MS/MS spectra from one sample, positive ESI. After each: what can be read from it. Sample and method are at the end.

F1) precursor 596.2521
126.0265:182 135.1182:88[C10H15+] 146.0656:80 162.0592:90[C6H12NO2S+] 180.1032:999[C10H14NO2+] 181.1055:93 190.0496:198[C10H8NO3+] 208.0630:321[C7H14NO4S+] 209.1336:119[C16H17+] 211.1498:96[C16H19+] 227.1414:156 227.1784:112[C17H23+] 241.1942:146[C18H25+] 262.1101:141[C11H20NO4S+] 303.1741:216[C22H23O+] 319.2419:170[C24H31+] 335.2386:205 337.2508:402[C24H33O+] 339.2624:107 352.1530:84 353.2519:130 355.2646:121 460.2457:195 462.2660:717 463.2783:167 464.2622:92 478.2637:350 479.2608:139
Best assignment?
Tentatively 3-Sulfocholyltaurine, CC(CCC(=O)NCCS(=O)(=O)O)C1CCC2C3C(O)CC4CC(OS(=O)(=O)O)CCC4(C)C3CC(O)C12C or a related isomer (C26H45NO10S2, [M+H]+). Class: Steroids and steroid derivatives. (p = 0.50). Elutes at 5.9 min.
Ranked candidates for C26H45NO10S2 [M+H]+: 3-Sulfocholyltaurine, CC(CCC(=O)NCCS(=O)(=O)O)C1CCC2C3C(O)CC4CC(OS(=O)(=O)O)CCC4(C)C3CC(O)C12C (0.34); CC(CCC(=O)NCCS(=O)(=O)O)C1CCC2C3C(OS(=O)(=O)O)CC4CC(O)CCC4(C)C3CC(O)C12C (0.06); not listed (0.60)

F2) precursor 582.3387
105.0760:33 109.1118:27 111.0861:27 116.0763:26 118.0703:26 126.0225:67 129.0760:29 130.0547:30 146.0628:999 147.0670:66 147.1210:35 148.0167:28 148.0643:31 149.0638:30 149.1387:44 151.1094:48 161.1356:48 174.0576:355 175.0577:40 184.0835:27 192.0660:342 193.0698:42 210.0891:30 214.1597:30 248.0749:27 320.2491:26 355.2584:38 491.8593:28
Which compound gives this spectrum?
The ion is C34H48NO7+. A better scan would help confirm this. Much of the strong signal is not assigned to this ion. Elutes at 5.9 min.

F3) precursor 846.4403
119.0890:701 120.0916:82 127.0383:22 129.0548:49[C6H9O3+] 135.0831:326 136.0678:25 136.0841:43 167.0772:21 281.1391:238[C15H21O5+] 282.1374:20 287.1790:24 295.1148:22 297.1277:28 315.1511:21 355.1783:22 355.2632:25 413.2652:26 415.2100:999[C24H31O6+] 416.2130:270 417.2161:31 429.3142:39 432.2379:67[C24H34NO6+] 434.2267:26 437.1935:445 438.1924:47[C25H28NO6+] 480.2489:84 481.2496:27 808.0008:50
Identity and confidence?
Tentative composition C48H64NO12+. Another ion of the same compound would help confirm this. (p = 0.72). Elutes at 6.0 min.

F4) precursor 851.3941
120.0878:35 147.1182:39 165.1679:40 192.0655:44 205.1631:38 231.1474:35 279.2408:38 287.1707:50 315.1657:39 373.2807:34 388.1077:40 391.2461:40 412.2155:64 415.2079:64 435.2185:42 436.2171:57 437.1899:999 438.1898:118 443.2354:34 455.2391:36 462.2397:40 480.2518:65 481.2435:60 485.2741:41 525.3091:53[C28H45O9+] 542.3009:46 799.4464:34 807.9896:170
Annotation?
Tentative composition C48H60NaO12+. A better scan would help confirm this. (p = 0.77). Elutes at 6.0 min.

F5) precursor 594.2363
126.0247:389 159.1169:123[C12H15+] 162.0555:999[C9H8NO2+] 180.1049:285[C7H18NO2S+] 185.1319:111[C14H17+] 190.0493:639[C10H8NO3+] 199.1493:289[C15H19+] 200.1522:129 208.0623:632[C10H10NO4+] 213.1625:117[C16H21+] 223.1457:126 227.1426:390[C16H19O+] 239.1777:131 248.1000:113 262.1097:120 303.1713:120 317.2217:130 319.2394:292 335.2321:527 337.2509:385[C24H33O+] 355.2630:347[C24H35O2+] 460.2454:195 461.2474:145[C22H39NO7S+•] 462.2630:800 463.2638:179 478.2541:168[C26H38O8+•] 479.2621:112[C26H39O8+] 480.2731:128
Identity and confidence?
Tentative composition C26H44NO10S2+. This spectrum alone may not be enough to confirm it. (p = 0.69). Elutes at 6.1 min.
Ranked candidates for C26H43NO10S2 [M+H]+: CC(CCC(=O)NCCS(=O)(=O)O)C1CCC2C3C(O)CC4CC(=O)CCC4(C)C3CC(OS(=O)(=O)O)C12C (in silico) (0.04); CC(CCC(=O)NCCS(=O)(=O)O)C1CCC2C3C(O)C=C4CC(OS(=O)(=O)O)CCC4(C)C3CC(O)C12C (0.04); CC(CCC(=O)NCCS(=O)(=O)O)C1CCC2C3C(OS(=O)(=O)O)CC4CC(=O)CCC4(C)C3CC(O)C12C (in silico) (0.03); not listed (0.89)

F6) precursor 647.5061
81.0738:25 95.0910:33 107.0889:51 109.1054:60 133.1084:25 135.1187:27 137.1364:73 145.1028:26 147.1174:46[C11H15+] 155.1046:27 161.1358:33 163.1481:33 173.1241:29 209.1506:34 219.1764:31 223.1719:29 243.2110:67[C18H27+] 244.2123:27 261.2230:148[C18H29O+] 262.2223:31 279.2310:999[C18H31O2+] 280.2340:171 281.2367:26 297.2421:292[C18H33O3+] 298.2504:35 315.2509:28 533.2051:28 536.2587:31
Best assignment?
Tentative composition C36H71O9+. (p = 0.57). Elutes at 6.1 min.

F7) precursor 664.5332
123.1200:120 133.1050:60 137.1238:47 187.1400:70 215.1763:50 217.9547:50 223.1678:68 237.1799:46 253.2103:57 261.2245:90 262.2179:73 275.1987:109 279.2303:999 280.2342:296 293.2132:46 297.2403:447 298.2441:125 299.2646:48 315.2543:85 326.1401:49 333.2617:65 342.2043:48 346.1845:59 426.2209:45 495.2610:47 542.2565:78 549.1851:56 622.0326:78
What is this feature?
Tentative composition C36H74NO9+. Another ion of the same compound would help confirm this. Elutes at 6.1 min.

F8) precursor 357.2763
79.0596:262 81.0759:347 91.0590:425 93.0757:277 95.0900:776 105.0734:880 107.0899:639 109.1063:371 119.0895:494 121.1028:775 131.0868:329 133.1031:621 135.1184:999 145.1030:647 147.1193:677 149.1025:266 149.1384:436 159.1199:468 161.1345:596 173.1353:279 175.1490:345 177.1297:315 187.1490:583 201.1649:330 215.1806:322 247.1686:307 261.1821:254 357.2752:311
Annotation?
The ion is C24H37O2+. Much of the strong signal is not assigned to this ion. Elutes at 6.1 min.

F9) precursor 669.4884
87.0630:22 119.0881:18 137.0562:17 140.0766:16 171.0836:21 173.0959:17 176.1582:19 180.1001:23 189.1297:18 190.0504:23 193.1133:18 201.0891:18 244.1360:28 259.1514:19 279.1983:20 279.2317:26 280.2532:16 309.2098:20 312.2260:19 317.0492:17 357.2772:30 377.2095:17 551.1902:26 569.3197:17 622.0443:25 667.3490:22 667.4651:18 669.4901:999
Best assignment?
Tentative composition C36H70NaO9+. Another ion of the same compound would help confirm this. Elutes at 6.2 min.

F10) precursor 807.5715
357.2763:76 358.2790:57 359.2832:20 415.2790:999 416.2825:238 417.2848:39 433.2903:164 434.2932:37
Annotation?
The ion is C48H80NaO8+. A better scan would help confirm this. Elutes at 6.2 min.

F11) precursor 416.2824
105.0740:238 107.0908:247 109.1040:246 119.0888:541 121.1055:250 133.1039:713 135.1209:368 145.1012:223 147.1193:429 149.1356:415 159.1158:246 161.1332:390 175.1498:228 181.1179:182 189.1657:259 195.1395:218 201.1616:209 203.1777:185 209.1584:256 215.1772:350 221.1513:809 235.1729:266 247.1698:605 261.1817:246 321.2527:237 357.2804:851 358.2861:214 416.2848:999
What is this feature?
Likely ChenoDeoxyCholic acid, CC(CCC(=O)O)C1CCC2C3C(O)CC4CC(O)CCC4(C)C3CCC12C or a close isomer (C24H40O4, [M+Na]+). Class: Steroids and steroid derivatives. What was isolated is the M+1 isotope of that ion. (p = 0.78). Elutes at 6.2 min.

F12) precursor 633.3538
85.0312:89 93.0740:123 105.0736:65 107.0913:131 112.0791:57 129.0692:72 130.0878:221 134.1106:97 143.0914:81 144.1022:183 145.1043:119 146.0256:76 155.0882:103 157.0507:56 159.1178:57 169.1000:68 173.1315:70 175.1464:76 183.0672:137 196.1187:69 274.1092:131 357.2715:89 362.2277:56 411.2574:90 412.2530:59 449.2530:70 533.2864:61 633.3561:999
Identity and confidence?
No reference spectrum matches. No confident formula. By mass alone: 159.1178 C12H15+. Elutes at 6.2 min.

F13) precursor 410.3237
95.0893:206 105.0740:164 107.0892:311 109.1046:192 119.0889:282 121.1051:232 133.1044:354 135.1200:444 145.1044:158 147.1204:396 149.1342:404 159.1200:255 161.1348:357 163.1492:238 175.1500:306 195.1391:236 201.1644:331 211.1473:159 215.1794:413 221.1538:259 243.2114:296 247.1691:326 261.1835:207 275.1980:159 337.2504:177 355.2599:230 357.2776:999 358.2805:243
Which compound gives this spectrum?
The ion is C24H44NO4+. A better scan would help confirm this. Much of the strong signal is not assigned to this ion. Elutes at 6.3 min.

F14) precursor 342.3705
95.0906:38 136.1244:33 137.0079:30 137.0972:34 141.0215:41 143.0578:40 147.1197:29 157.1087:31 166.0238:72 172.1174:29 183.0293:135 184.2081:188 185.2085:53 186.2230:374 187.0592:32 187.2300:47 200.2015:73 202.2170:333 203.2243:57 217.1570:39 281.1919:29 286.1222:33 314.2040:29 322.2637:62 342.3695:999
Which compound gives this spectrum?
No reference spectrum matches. No confident formula. By mass alone: 137.0972 C9H13O+. Elutes at 6.3 min.

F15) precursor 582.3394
91.0595:22 128.0545:21 135.1211:16 145.1040:23 146.0622:999 147.0659:108 147.1207:22 161.1348:17 162.0580:20 174.0562:516[C10H8NO2+] 175.0590:69 187.1495:22 192.0655:698[C10H10NO3+] 193.0706:120 209.1254:24 210.1347:17 227.1760:27 241.1972:17 245.1521:49[C16H21O2+] 247.1635:16 259.1699:32 319.2407:36 337.1017:17 337.2482:18 355.2622:477[C24H35O2+] 356.2674:114 357.2765:24 373.2709:21
Identity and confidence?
C34H48NO7+; most likely C34H47NO7 as [M+H]+. No structure assigned. Class: Steroids and steroid derivatives. A better scan would help confirm this. (p = 0.91). Elutes at 6.3 min.
Ranked candidates for C34H47NO7 [M+H]+: CC(CCC(=O)O)C1CCC2C3C(O)CC4CC(OC(=O)CC5C(=O)Nc6ccccc65)CCC4(C)C3CC(O)C12C (in silico) (0.15); not listed (0.85)

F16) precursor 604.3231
141.0649:20 146.0643:48 187.1274:23 187.1542:55 192.0662:58[C10H10NO3+] 193.0667:46 201.1649:34 214.0472:999[C10H9NNaO3+] 214.1631:28 215.0520:69 216.0363:24 259.1050:25 279.2280:23 337.2449:25 342.1975:31 353.1631:23 355.2751:23 356.2662:25 357.2763:45[C22H38NaO2+] 413.2660:416[C24H38NaO4+] 414.2671:58 415.2758:23 431.2243:25 432.2869:25 479.2668:32 530.2897:21 602.3962:23 604.3214:548[C34H47NNaO7+ precursor]
Identity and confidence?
C34H47NNaO7+; most likely C34H47NO7 as [M+Na]+. No structure assigned. A better scan would help confirm this. (p = 0.74). Elutes at 6.3 min.
Ranked candidates for C34H47NO7 [M+Na]+: CC(CCC(=O)O)C1CCC2C3C(O)CC4CC(OC(=O)CC5C(=O)Nc6ccccc65)CCC4(C)C3CC(O)C12C (in silico) (0.12); not listed (0.88)

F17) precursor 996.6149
192.0343:22 192.0672:438 193.0693:169 317.0598:19 355.2596:74 356.2635:68 357.2808:29 373.2648:25 374.2865:19 480.2752:27 484.2424:18 498.2834:21 547.3027:20 564.3351:30 565.3312:29 566.3459:22 582.3419:147 583.3488:239 584.3470:55 585.3491:28 599.3688:26 600.3796:42 602.2406:19 604.3236:999[C27H52NNaO10P+] 605.3268:392 606.3238:47 607.3343:28 607.3746:20
What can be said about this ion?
Tentative composition C48H97NNaO14P2+. Another ion of the same compound would help confirm this. (p = 0.54). Elutes at 6.3 min.

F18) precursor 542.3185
86.1014:60 95.0891:43 104.1108:501 105.1149:34 146.9836:455[C4H4O4P+] 147.0101:21 147.1198:40 148.9872:25 151.1137:20 163.1462:23 175.1143:26 176.9985:29 184.0746:104 184.8845:21 185.0873:25 213.1593:21 215.1426:26 221.0179:25 337.2709:193[C19H38NaO3+] 338.2818:36 359.2556:29 439.2266:36 440.2144:31 483.1501:21 483.2455:999[C23H41NaO7P+] 484.2534:350 485.2510:75 542.3162:51[C26H50NNaO7P+ precursor]
Identity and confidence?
C26H50NNaO7P+; most likely C26H50NO7P as [M+Na]+. No structure assigned. Class: Glycerophospholipids. (p = 0.97). Elutes at 6.4 min.

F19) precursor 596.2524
126.0249:194 146.0635:159[C6H12NOS+] 147.1165:80[C11H15+] 159.1194:122[C9H19S+] 174.0587:166[C7H12NO2S+] 175.1465:64 183.1197:79[C11H19S+] 185.1358:74[C11H21S+] 192.0671:341[C10H10NO3+] 199.1486:164[C15H19+] 208.0631:267[C7H14NO4S+] 209.1327:149[C16H17+] 213.1652:70[C16H21+] 227.1438:382[C16H19O+] 227.1827:123[C14H27S+] 241.1592:80[C17H21O+] 319.2409:205[C24H31+] 320.2424:87 335.2364:217[C24H31O+] 337.2504:653 338.2578:128 355.2623:140[C24H35O2+] 460.2513:71 462.2646:999 463.2704:388 464.2665:104 478.2547:117[C26H38O8+•] 480.2701:64
Best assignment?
Tentatively 3-Sulfocholyltaurine, CC(CCC(=O)NCCS(=O)(=O)O)C1CCC2C3C(O)CC4CC(OS(=O)(=O)O)CCC4(C)C3CC(O)C12C or a related isomer (C26H45NO10S2, [M+H]+). Class: Steroids and steroid derivatives. (p = 0.52). Elutes at 6.4 min.
Ranked candidates for C26H45NO10S2 [M+H]+: 3-Sulfocholyltaurine, CC(CCC(=O)NCCS(=O)(=O)O)C1CCC2C3C(O)CC4CC(OS(=O)(=O)O)CCC4(C)C3CC(O)C12C (0.40); CC(CCC(=O)NCCS(=O)(=O)O)C1CCC2C3C(OS(=O)(=O)O)CC4CC(O)CCC4(C)C3CC(O)C12C (0.13); CC(CCC(=O)NCCS(=O)(=O)O)C1CCC2C3C(OS(=O)(=O)O)C(O)C4CC(O)CCC4(C)C3CCC12C (0.06); not listed (0.41)

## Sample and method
Organism or sample type: Mus musculus
Instrument: maXis 4G
Preparation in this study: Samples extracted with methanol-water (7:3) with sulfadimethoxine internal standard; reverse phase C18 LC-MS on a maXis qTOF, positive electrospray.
This injection: material: feces; treatment: taurocholic acid gavage; extract: methanol-water (7:3)
Dataset: Bile acids gavage experiment
